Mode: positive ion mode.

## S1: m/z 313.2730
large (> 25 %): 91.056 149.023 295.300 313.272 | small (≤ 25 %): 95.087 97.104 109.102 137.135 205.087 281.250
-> Small ions: 109.102 C8H13+. No formula scored well. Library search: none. Retention time: 153 s.

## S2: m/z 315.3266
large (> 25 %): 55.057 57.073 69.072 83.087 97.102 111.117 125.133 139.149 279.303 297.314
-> Best ion formula, uncertain: C20H43O2+. Another ion of the same compound would help confirm this. Retention time: 154 s.

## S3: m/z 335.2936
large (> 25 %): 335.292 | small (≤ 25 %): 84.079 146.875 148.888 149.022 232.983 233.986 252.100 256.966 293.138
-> No formula scored well. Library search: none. Retention time: 154 s.

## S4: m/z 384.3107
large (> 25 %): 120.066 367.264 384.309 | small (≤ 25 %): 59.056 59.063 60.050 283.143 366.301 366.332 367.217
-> Best ion formula, uncertain: C22H42NO4+. Retention time: 154 s.

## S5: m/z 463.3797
large (> 25 %): 165.091 [C10H13O2+] 403.212 427.359 [C29H47O2+ loss of 2 H2O] 445.370 [C29H49O3+ loss of H2O] | small (≤ 25 %): 149.094 195.039 205.121 342.024 446.125 463.379 [C29H51O4+ precursor]
-> Best ion formula, uncertain: C29H51O4+. This scan alone may not settle the call. Retention time: 154 s.
Candidates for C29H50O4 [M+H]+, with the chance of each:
- Cc1c(C)c2c(c(C)c1O)CCC(C)(CCCC(C)CCCC(C)(O)CCCC(C)(C)O)O2, p=27%
- CC1=C(C)C(=O)C(CCC(C)(O)CCCC(C)CCCC(C)CCCC(C)(C)O)=C(C)C1=O, p=7%
- Cc1c(C)c2c(c(C)c1O)CCC(C)(CCCC(C)CC(O)CC(C)CCCC(C)(C)O)O2, p=7%
- Cc1c(C)c2c(c(C)c1O)CC(O)C(C)(CCCC(C)CCCC(C)CCCC(C)CO)O2 (in silico), p=3%
- none of these, p=56%

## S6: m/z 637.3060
large (> 25 %): 581.243 [C29H43O8P2+ loss of C4H8] 637.306 [C33H51O8P2+ precursor] | small (≤ 25 %): 337.024 [C11H15O8P2+] 393.086 [C15H23O8P2+] 469.117 [C21H27O8P2+] 525.180 [C25H35O8P2+]
-> Best ion formula, uncertain: C33H51O8P2+. Another ion of the same compound would help confirm this. Retention time: 155 s.

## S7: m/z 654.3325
large (> 25 %): 581.243 [C29H43O8P2+ loss of C4H11N] 637.306 [C33H51O8P2+ loss of NH3] | small (≤ 25 %): 525.180 [C25H35O8P2+] 654.332 [C33H54NO8P2+ precursor]
-> [M+NH4]+ of C33H50O8P2; best candidate, uncertain: CC(C)(C)c1ccc(OP2(=O)OCC3(CO2)COP(=O)(Oc2ccc(C(C)(C)C)cc2C(C)(C)C)OC3)c(C(C)(C)C)c1. Retention time: 155 s.
Candidates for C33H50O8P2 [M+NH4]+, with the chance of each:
- CC(C)(C)c1ccc(OP2(=O)OCC3(CO2)COP(=O)(Oc2ccc(C(C)(C)C)cc2C(C)(C)C)OC3)c(C(C)(C)C)c1, p=63%
- none of these, p=37%

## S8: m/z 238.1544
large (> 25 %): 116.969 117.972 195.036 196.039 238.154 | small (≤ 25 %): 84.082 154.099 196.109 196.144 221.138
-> Mass differences fit C2H2O to 196.144, C3H6 to 196.109. Small ions: 84.082 C5H10N+. No formula scored well. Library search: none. Retention time: 156 s.

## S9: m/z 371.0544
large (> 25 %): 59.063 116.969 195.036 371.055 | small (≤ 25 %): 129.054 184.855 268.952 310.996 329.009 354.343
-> Likely metal adduct ion. This scan alone may not settle the call. Retention time: 156 s.

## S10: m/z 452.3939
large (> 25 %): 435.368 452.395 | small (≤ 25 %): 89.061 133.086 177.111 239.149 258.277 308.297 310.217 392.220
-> Mass differences fit NH3 to 435.368. Small ions: 89.061 C4H9O2+. No formula scored well. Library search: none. Retention time: 157 s.

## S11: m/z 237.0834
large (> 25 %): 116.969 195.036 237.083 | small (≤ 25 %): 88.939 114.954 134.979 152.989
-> Likely calcium adduct ion: CaC8H21O3S+. Retention time: 158 s.

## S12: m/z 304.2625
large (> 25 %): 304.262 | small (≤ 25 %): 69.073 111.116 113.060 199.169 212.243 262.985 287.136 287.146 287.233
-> Best ion formula, uncertain: C18H35NNaO+. Another ion of the same compound would help confirm this. Retention time: 159 s.

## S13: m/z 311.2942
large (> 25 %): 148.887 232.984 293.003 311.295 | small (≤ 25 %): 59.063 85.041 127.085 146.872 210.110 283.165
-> Best ion formula, uncertain: C20H39O2+. Some main peaks are unassigned, so the spectrum may be mixed. Retention time: 159 s.

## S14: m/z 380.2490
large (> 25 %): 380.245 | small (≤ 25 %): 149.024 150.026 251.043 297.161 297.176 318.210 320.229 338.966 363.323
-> Mass differences fit C2H4O2 to 320.229. No formula scored well. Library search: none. Retention time: 159 s.

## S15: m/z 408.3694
large (> 25 %): 391.342 [C22H47O5+ loss of NH3] 408.369 [C22H50NO5+ precursor] | small (≤ 25 %): 89.061 133.086 177.112 195.123 [C8H19O5+] 348.230
-> [M+NH4]+ of C22H46O5; a weak lead is 2-[2-[2-(2-tetradecoxyethoxy)ethoxy]ethoxy]ethanol, CCCCCCCCCCCCCCOCCOCCOCCOCCO or something close to it. Retention time: 159 s.
Candidates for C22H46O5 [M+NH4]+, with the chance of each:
- 2-[2-[2-(2-tetradecoxyethoxy)ethoxy]ethoxy]ethanol, CCCCCCCCCCCCCCOCCOCCOCCOCCO, p=60%
- none of these, p=40%

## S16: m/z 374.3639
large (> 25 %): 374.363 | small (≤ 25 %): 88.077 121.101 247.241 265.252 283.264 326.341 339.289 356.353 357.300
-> Best ion formula, uncertain: C22H48NO3+. Retention time: 161 s.

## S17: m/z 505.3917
large (> 25 %): 427.358 [C29H47O2+ loss of C2H6O3] 487.378 [C31H51O4+ loss of H2O] 505.388 [C31H53O5+ precursor] | small (≤ 25 %): 165.092 [C10H13O2+] 177.090 195.037 205.123 [C13H17O2+] 247.167 399.327 [C27H43O2+] 409.347 [C29H45O+ loss of C2H8O4]
-> Likely formula C31H52O5 ([M+H]+, ion C31H53O5+). Retention time: 162 s.

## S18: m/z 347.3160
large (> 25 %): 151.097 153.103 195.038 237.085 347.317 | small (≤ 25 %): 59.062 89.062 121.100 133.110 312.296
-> Best ion formula, uncertain: C20H43O4+. Another ion of the same compound would help confirm this. Retention time: 164 s.

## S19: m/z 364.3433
large (> 25 %): 151.097 [C6H15O4+] 347.316 [C20H43O4+ loss of NH3] | small (≤ 25 %): 57.073 71.088 89.061 133.087 285.279 364.341 [C20H46NO4+ precursor]
-> [M+NH4]+ of C20H42O4; a weak lead is 2-[2-(2-tetradecoxyethoxy)ethoxy]ethanol, CCCCCCCCCCCCCCOCCOCCOCCO or something close to it. Class: Organooxygen compounds. Retention time: 164 s.
Candidates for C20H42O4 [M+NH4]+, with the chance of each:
- 2-[2-(2-tetradecoxyethoxy)ethoxy]ethanol, CCCCCCCCCCCCCCOCCOCCOCCO, p=51%
- none of these, p=49%

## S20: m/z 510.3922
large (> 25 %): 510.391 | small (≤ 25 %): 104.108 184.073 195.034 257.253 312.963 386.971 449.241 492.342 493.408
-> The ion is C26H57NO6P+. This scan alone may not settle the call. Retention time: 165 s.

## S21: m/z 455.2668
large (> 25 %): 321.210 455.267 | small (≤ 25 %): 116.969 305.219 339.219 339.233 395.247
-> Mass differences fit C2H4O2 to 395.247. Formula candidates: C22H39N4O4S+ (80% of fragment height); C25H35N4O4+ (80% of fragment height). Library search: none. Retention time: 166 s.

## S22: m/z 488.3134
large (> 25 %): 445.269 [C21H43NaO6P+ loss of C2H5N] 488.311 [C23H48NNaO6P+ precursor] | small (≤ 25 %): 176.992 [C3H7NaO5P+] 427.259 [C21H41NaO5P+ loss of C2H7NO] 428.021 453.357
-> Probably LPE O-18:1, C23H48NO6P, as [M+Na]+. Retention time: 166 s.

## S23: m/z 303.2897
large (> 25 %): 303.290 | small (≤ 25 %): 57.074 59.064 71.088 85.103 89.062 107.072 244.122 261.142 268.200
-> The ion is C18H39O3+. Another ion of the same compound would help confirm this. Retention time: 169 s.

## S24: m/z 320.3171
large (> 25 %): 303.289 [C18H39O3+ loss of NH3] | small (≤ 25 %): 57.074 71.088 85.102 89.062 107.071 [C4H11O3+] 195.036 320.318 [C18H42NO3+ precursor]
-> [M+NH4]+ of C18H38O3; a weak lead is 2-(2-tetradecoxyethoxy)ethanol, CCCCCCCCCCCCCCOCCOCCO or something close to it. Retention time: 169 s.
Candidates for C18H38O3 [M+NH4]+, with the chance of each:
- 2-(2-tetradecoxyethoxy)ethanol, CCCCCCCCCCCCCCOCCOCCO, p=59%
- none of these, p=41%

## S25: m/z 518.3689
large (> 25 %): 159.065 [C7H11O4+] 381.299 [C23H41O4+] 441.319 518.367 [C27H52NO8+ precursor] | small (≤ 25 %): 265.252 [C18H33O+] 483.368 501.343 [C27H49O8+ loss of NH3]
-> [M+NH4]+ of C27H48O8; a weak lead is 2,3-diacetyloxypropyl 12-acetyloxyoctadecanoate, CCCCCCC(CCCCCCCCCCC(=O)OCC(COC(C)=O)OC(C)=O)OC(C)=O or something close to it. Retention time: 170 s.
Candidates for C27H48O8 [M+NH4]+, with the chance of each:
- 2,3-diacetyloxypropyl 12-acetyloxyoctadecanoate, CCCCCCC(CCCCCCCCCCC(=O)OCC(COC(C)=O)OC(C)=O)OC(C)=O, p=39%
- 1,3-diacetyloxypropan-2-yl 12-acetyloxyoctadecanoate, CCCCCCC(CCCCCCCCCCC(=O)OC(COC(C)=O)COC(C)=O)OC(C)=O, p=7%
- 2,3-diacetyloxypropyl 10-acetyloxyoctadecanoate, CCCCCCCCC(CCCCCCCCC(=O)OCC(COC(C)=O)OC(C)=O)OC(C)=O, p=4%
- none of these, p=50%

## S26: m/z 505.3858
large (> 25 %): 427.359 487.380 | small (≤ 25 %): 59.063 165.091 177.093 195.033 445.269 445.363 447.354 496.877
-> Formula candidates: C31H53O5+ (35% of fragment height). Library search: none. Retention time: 178 s.

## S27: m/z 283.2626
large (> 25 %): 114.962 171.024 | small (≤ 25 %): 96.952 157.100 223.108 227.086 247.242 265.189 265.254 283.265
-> The ion is C18H35O2+. Some main peaks are unassigned, so the spectrum may be mixed. Retention time: 179 s.

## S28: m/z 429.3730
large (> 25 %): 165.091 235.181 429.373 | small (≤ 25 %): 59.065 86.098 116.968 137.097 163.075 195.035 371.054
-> Best ion formula, uncertain: C29H49O2+. Retention time: 179 s.

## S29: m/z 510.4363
large (> 25 %): 510.435 [C27H60NO7+ precursor] | small (≤ 25 %): 89.061 103.077 133.087 184.074 283.176 [C12H27O7+] 297.193 [C13H29O7+] 433.333 492.347 493.410 [C27H57O7+ loss of NH3]
-> Best ion formula, uncertain: C27H60NO7+. This spectrum alone may not be enough to confirm it. Retention time: 180 s.
Candidates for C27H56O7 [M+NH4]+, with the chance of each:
- CCCCCCCCCCCCCCCOCCOCCOCCOCCOCCOCCO, p=27%
- none of these, p=73%

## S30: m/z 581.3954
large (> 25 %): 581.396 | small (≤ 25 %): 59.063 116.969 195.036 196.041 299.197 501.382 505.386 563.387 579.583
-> Mass differences fit H2O to 563.387. No formula scored well. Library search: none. Retention time: 180 s.

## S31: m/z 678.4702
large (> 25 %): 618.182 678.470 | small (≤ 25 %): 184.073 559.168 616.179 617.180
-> Best ion formula, uncertain: C35H69NO9P+. Retention time: 182 s.

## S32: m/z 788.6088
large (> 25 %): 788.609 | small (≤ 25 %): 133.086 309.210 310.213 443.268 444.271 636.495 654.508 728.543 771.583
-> Mass differences fit NH3 to 771.583. Small ions: 133.086 C6H13O3+. No formula scored well. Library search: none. Retention time: 183 s.

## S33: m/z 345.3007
large (> 25 %): 253.252 [C17H33O+ loss of C3H8O3] 327.290 [C20H39O3+ loss of H2O] | small (≤ 25 %): 57.073 71.088 85.103 95.087 109.102 123.116 271.263 [C17H35O2+ loss of C3H6O2] 345.300 [C20H41O4+ precursor]
-> A weak lead: MG 17:0, C20H40O4, [M+H]+. Retention time: 184 s.

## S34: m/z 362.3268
large (> 25 %): 253.253 [C17H33O+] 327.289 [C20H39O3+ loss of H2O + NH3] 345.300 [C20H41O4+ loss of NH3] | small (≤ 25 %): 57.074 71.088 85.103 95.087 123.117 271.263 [C17H35O2+ loss of C3H9NO2] 362.327 [C20H44NO4+ precursor]
-> Probably MG 17:0, C20H40O4, as [M+NH4]+. Retention time: 184 s.

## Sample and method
Organism or sample type: Homo sapiens
Sample: material: white subcutaneous adipose tissue; method: QTOF positive mode
Project: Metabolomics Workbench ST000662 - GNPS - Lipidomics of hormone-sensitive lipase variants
